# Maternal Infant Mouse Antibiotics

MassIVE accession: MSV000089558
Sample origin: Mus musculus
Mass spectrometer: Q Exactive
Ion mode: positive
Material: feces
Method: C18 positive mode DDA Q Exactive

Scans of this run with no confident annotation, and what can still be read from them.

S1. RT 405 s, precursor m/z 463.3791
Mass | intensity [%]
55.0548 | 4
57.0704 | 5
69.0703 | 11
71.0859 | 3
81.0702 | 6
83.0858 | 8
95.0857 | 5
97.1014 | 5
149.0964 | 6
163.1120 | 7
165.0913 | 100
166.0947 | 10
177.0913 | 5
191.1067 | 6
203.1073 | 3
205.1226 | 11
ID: Tentatively Cc1c(C)c2c(c(C)c1O)CCC(C)(CCCC(C)CCCC(C)(O)CCCC(C)(C)O)O2 or a related isomer (C29H50O4, [M+H]+). Class: Prenol lipids. (p = 0.51).
Structure candidates for C29H50O4 [M+H]+, most likely first: Cc1c(C)c2c(c(C)c1O)CCC(C)(CCCC(C)CCCC(C)(O)CCCC(C)(C)O)O2 15%; Cc1c(C)c2c(c(C)c1O)CCC(C)(CCCC(C)CC(O)CC(C)CCCC(C)(C)O)O2 5%; something else 80%
Peaks: 205.1226 = C13H17O2+; 191.1067 = C12H15O2+; 177.0913 = C11H13O2+; 165.0913 = C10H13O2+; 163.1120 = C11H15O+; 149.0964 = C10H13O+; 97.1014 = C7H13+; 95.0857 = C7H11+; 83.0858 = C6H11+; 81.0702 = C6H9+; 69.0703 = C5H9+; 57.0704 = C4H9+

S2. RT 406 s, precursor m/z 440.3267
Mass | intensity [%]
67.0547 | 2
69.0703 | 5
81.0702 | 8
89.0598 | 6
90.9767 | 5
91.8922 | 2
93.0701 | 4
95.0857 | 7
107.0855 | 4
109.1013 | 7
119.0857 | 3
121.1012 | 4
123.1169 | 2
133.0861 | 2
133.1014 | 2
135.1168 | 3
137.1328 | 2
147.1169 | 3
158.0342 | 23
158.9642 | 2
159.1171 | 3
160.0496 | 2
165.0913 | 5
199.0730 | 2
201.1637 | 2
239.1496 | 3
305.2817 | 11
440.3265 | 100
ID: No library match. Formula: undetermined. Low-mass fragments fit 165.0913 C10H13O2+, 159.1171 C12H15+, 147.1169 C11H15+, 137.1328 C10H17+, 135.1168 C10H15+, 133.1014 C10H13+, 133.0861 C6H13O3+, 123.1169 C9H15+, 119.0857 C9H11+, 109.1013 C8H13+, 107.0855 C8H11+, 95.0857 C7H11+, 93.0701 C7H9+, 89.0598 C4H9O2+, 81.0702 C6H9+, 69.0703 C5H9+, 67.0547 C5H7+. Often a marker: 89.0598 (polyethylene glycol unit); isomers are possible.

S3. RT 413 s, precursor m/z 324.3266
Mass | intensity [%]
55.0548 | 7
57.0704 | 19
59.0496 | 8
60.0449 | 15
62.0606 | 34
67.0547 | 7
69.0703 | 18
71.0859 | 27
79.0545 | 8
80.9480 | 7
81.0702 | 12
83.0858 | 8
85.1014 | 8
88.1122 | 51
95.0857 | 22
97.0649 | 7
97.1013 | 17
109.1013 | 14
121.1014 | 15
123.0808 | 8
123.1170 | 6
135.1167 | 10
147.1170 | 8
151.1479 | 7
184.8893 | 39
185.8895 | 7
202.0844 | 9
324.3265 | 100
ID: Ion formula probably C21H42NO+. (p = 0.86).
Peaks: 324.3265 = C21H42NO+ (precursor); 151.1479 = C11H19+; 147.1170 = C11H15+; 135.1167 = C10H15+; 123.1170 = C9H15+; 123.0808 = C8H11O+; 109.1013 = C8H13+; 97.1013 = C7H13+; 97.0649 = C6H9O+; 95.0857 = C7H11+; 88.1122 = C5H14N+; 85.1014 = C6H13+; 83.0858 = C6H11+; 81.0702 = C6H9+; 79.0545 = C6H7+; 71.0859 = C5H11+; 69.0703 = C5H9+; 67.0547 = C5H7+; 62.0606 = C2H8NO+; 60.0449 = C2H6NO+; 59.0496 = C3H7O+; 57.0704 = C4H9+; 55.0548 = C4H7+

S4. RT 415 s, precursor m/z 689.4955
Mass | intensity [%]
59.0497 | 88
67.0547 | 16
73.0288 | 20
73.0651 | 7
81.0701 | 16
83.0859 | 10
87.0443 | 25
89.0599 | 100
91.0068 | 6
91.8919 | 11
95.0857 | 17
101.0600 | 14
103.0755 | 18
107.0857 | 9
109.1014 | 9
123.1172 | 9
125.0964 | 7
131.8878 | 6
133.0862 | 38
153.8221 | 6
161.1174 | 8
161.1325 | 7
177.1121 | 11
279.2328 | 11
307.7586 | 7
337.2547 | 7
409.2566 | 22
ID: Ion formula probably C39H70NaO8+. (p = 0.50).
Peaks: 409.2566 = C21H38NaO6+; 279.2328 = C18H31O2+; 161.1325 = C12H17+; 161.1174 = C8H17O3+; 125.0964 = C8H13O+; 123.1172 = C9H15+; 109.1014 = C8H13+; 107.0857 = C8H11+; 103.0755 = C5H11O2+; 101.0600 = C5H9O2+; 95.0857 = C7H11+; 87.0443 = C4H7O2+; 83.0859 = C6H11+; 81.0701 = C6H9+; 73.0651 = C4H9O+; 73.0288 = C3H5O2+; 67.0547 = C5H7+; 59.0497 = C3H7O+

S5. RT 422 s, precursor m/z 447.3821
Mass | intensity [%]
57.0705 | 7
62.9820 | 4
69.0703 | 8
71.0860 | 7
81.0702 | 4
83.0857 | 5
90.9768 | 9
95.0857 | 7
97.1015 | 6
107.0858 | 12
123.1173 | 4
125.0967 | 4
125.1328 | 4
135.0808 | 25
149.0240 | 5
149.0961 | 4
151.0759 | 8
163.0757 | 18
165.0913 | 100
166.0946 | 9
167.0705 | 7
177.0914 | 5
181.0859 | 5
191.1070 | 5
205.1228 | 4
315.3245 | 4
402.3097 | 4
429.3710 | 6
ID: Likely formula C29H50O3 ([M+H]+, ion C29H51O3+). Class: Prenol lipids. (p = 0.83).
Structure candidates for C29H50O3 [M+H]+, most likely first: Tocopherylquinone, CC1=C(C)C(=O)C(CCC(C)(O)CCCC(C)CCCC(C)CCCC(C)C)=C(C)C1=O 50%; CC1=C(C)C(=O)C2(CCC(C)CCCC(C)CCCC(C)CCCC(C)C)OC2(C)C1=O 6%; CC1=C(C)C2=C(CCC(C)(CCCC(C)CCCC(C)CCCC(C)C)O2)C(C)(O)C1=O 6%; Cc1c(O)c(C)c2c(c1CO)OC(C)(CCCC(C)CCCC(C)CCCC(C)C)CC2 5%; CC1=C(C)C(C)(O)C(=O)C2=C1OC(C)(CCCC(C)CCCC(C)CCCC(C)C)CC2 4%; something else 29%
Peaks: 205.1228 = C13H17O2+; 191.1070 = C12H15O2+; 181.0859 = C10H13O3+; 177.0914 = C11H13O2+; 167.0705 = C9H11O3+; 165.0913 = C10H13O2+; 163.0757 = C10H11O2+; 151.0759 = C9H11O2+; 149.0961 = C10H13O+; 135.0808 = C9H11O+; 123.1173 = C9H15+; 107.0858 = C8H11+; 97.1015 = C7H13+; 95.0857 = C7H11+; 83.0857 = C6H11+; 81.0702 = C6H9+; 71.0860 = C5H11+; 69.0703 = C5H9+; 57.0705 = C4H9+

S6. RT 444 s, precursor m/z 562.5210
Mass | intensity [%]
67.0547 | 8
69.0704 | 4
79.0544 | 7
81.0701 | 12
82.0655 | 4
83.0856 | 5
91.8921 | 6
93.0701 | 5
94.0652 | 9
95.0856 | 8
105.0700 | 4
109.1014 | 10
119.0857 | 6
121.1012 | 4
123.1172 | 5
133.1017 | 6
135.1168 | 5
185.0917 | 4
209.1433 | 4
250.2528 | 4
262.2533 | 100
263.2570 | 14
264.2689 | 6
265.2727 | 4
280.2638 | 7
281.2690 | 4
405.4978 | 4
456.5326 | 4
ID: Tentatively the lipid Cer 36:3;O2 (C36H67NO3, [M+H]+). (p = 0.58).
Peaks: 280.2638 = C18H34NO+; 264.2689 = C18H34N+; 262.2533 = C18H32N+; 250.2528 = C17H32N+; 135.1168 = C10H15+; 133.1017 = C10H13+; 123.1172 = C9H15+; 119.0857 = C9H11+; 109.1014 = C8H13+; 95.0856 = C7H11+; 94.0652 = C6H8N+; 93.0701 = C7H9+; 83.0856 = C6H11+; 82.0655 = C5H8N+; 81.0701 = C6H9+; 79.0544 = C6H7+; 67.0547 = C5H7+

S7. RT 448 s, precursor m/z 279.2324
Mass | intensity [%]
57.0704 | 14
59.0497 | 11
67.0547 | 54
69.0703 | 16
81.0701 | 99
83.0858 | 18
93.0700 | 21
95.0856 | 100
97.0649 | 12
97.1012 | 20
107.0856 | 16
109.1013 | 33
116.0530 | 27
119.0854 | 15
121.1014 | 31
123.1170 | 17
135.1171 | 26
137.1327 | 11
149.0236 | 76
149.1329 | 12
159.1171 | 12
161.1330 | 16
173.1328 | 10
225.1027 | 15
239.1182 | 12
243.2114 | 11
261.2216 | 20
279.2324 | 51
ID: Tentatively the lipid FA 18:2;O (C18H32O3, [M+H-H2O]+). (p = 0.53).
Peaks: 279.2324 = C18H31O2+ (precursor); 261.2216 = C18H29O+; 243.2114 = C18H27+; 161.1330 = C12H17+; 149.1329 = C11H17+; 137.1327 = C10H17+; 135.1171 = C10H15+; 123.1170 = C9H15+; 119.0854 = C9H11+; 109.1013 = C8H13+; 107.0856 = C8H11+; 97.1012 = C7H13+; 97.0649 = C6H9O+; 95.0856 = C7H11+; 93.0700 = C7H9+; 83.0858 = C6H11+; 81.0701 = C6H9+; 69.0703 = C5H9+; 67.0547 = C5H7+; 59.0497 = C3H7O+; 57.0704 = C4H9+

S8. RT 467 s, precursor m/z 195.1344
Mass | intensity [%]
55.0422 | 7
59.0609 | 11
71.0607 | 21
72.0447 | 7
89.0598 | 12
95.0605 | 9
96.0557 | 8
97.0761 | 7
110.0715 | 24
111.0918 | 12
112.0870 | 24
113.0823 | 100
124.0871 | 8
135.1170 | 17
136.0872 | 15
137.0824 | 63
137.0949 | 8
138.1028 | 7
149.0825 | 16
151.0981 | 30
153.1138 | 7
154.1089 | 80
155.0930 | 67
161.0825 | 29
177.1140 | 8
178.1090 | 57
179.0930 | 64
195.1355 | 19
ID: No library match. Formula: undetermined. Losses from the precursor: NH3 to 178.1090. Low-mass fragments fit 154.1089 C6H12N5+, 153.1138 C7H13N4+, 151.0981 C7H11N4+, 149.0825 C7H9N4+, 138.1028 C7H12N3+, 137.0824 C6H9N4+, 136.0872 C7H10N3+, 124.0871 C6H10N3+, 113.0823 C4H9N4+, 112.0870 C5H10N3+, 110.0715 C5H8N3+, 96.0557 C4H6N3+, 89.0598 C4H9O2+, 59.0609 C2H7N2+. Often a marker: 110.0715 (histidine immonium); isomers are possible.

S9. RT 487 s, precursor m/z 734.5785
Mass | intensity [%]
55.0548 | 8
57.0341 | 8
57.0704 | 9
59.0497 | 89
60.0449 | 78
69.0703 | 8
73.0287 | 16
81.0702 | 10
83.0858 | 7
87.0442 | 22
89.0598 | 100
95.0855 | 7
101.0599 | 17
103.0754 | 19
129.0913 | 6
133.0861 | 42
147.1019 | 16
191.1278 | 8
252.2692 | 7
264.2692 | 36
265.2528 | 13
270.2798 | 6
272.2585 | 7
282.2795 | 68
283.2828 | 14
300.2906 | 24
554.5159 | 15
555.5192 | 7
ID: Likely the lipid HexCer 34:0;O4 (C40H79NO10, [M+H]+). (p = 0.89).
Peaks: 554.5159 = C34H68NO4+; 300.2906 = C18H38NO2+; 282.2795 = C18H36NO+; 272.2585 = C16H34NO2+; 270.2798 = C17H36NO+; 265.2528 = C18H33O+; 264.2692 = C18H34N+; 252.2692 = C17H34N+; 191.1278 = C9H19O4+; 147.1019 = C7H15O3+; 129.0913 = C7H13O2+; 103.0754 = C5H11O2+; 101.0599 = C5H9O2+; 95.0855 = C7H11+; 87.0442 = C4H7O2+; 83.0858 = C6H11+; 81.0702 = C6H9+; 73.0287 = C3H5O2+; 69.0703 = C5H9+; 60.0449 = C2H6NO+; 59.0497 = C3H7O+; 57.0704 = C4H9+; 57.0341 = C3H5O+; 55.0548 = C4H7+

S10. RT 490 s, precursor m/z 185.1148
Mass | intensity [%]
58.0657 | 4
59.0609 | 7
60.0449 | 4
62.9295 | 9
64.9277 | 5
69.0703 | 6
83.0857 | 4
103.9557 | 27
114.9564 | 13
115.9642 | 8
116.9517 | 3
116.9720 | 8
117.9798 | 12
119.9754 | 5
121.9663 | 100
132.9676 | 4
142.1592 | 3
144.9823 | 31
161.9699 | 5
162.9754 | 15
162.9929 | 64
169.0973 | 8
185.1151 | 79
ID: Likely inorganic or metal-containing ion. A better scan would help confirm this. (p = 0.78)

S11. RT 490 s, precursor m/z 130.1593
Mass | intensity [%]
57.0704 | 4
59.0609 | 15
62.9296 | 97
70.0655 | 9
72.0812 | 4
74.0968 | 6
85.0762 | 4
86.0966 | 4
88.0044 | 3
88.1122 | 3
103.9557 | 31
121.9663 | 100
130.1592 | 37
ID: Ion formula probably C8H20N+. Some main peaks are unassigned, so the spectrum may be mixed.

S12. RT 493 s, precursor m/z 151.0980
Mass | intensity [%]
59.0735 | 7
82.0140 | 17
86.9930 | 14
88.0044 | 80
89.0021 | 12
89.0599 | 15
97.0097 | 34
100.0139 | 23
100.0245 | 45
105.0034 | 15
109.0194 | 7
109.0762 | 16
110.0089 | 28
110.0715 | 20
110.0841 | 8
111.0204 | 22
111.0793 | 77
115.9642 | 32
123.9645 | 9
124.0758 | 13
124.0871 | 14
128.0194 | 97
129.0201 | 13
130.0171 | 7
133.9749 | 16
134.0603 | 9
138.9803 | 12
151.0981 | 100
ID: Composition C7H11N4+; not identified further. A better scan would help confirm this. Some main peaks are unassigned, so the spectrum may be mixed.

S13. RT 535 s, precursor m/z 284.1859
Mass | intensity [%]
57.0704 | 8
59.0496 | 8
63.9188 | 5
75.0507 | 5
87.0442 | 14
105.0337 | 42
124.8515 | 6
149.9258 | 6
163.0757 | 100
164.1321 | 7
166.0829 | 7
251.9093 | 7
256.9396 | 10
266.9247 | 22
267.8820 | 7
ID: Ion formula probably C15H26NO4+. Some main peaks are unassigned, so the spectrum may be mixed.

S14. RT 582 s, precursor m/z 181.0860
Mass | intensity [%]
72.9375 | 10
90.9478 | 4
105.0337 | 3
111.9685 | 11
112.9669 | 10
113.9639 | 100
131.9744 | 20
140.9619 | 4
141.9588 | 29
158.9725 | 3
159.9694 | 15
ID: Ion formula probably C10H13O3+. Some main peaks are unassigned, so the spectrum may be mixed.

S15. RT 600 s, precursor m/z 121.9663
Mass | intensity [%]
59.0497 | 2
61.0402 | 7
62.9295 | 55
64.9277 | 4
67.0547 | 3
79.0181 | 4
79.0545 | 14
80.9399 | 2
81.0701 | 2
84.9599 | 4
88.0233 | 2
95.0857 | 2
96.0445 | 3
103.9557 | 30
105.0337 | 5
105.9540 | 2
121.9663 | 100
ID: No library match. Formula: undetermined. Losses from the precursor: H2O to 103.9557.

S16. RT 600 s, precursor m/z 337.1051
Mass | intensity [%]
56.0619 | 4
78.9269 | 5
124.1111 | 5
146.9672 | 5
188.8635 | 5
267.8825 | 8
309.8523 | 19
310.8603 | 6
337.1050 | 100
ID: Composition C18H18NaO5+; not identified further. Another ion of the same compound would help confirm this.
